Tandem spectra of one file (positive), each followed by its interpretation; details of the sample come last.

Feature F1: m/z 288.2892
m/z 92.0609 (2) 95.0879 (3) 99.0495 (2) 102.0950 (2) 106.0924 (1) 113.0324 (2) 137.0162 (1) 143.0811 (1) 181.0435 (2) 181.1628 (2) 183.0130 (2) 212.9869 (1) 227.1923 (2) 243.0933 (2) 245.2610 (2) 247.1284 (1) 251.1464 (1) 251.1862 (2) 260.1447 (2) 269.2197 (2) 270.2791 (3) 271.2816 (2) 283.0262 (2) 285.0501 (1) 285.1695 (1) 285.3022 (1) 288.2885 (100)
Best ion formula, uncertain: C17H38NO2+. A better scan would help confirm this. Retention time: 5.0 min.

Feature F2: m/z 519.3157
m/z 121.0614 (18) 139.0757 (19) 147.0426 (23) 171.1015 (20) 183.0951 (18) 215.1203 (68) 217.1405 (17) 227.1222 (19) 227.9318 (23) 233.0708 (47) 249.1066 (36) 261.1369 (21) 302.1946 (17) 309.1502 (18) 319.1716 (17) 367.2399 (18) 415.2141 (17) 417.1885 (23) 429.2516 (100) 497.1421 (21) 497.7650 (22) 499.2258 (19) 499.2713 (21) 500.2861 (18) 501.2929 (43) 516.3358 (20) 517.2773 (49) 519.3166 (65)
Best ion formula, uncertain: C24H48NaO10+. This ion alone may not settle the call. Some main peaks are unassigned, so the spectrum may be mixed. Retention time: 5.0 min.

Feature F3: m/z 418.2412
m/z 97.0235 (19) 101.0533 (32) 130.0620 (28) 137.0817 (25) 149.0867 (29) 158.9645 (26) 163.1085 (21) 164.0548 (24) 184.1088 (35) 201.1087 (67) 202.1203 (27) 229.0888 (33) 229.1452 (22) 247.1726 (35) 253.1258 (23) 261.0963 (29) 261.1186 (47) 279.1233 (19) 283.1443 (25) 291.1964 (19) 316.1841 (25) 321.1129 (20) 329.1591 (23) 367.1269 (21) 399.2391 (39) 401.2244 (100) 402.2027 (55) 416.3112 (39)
Best ion formula, uncertain: C20H36NO8+. This ion alone may not settle the call. Retention time: 5.0 min.

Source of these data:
Species: Homo sapiens
MS platform: maXis
Study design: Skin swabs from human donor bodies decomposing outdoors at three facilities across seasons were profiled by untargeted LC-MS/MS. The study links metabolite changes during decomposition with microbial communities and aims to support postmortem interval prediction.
Extract: 80% methanol
Material: skin swab
Method: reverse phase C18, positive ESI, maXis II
Treatment: decomposition of donor body outdoors
Clinical group: deceased
Study: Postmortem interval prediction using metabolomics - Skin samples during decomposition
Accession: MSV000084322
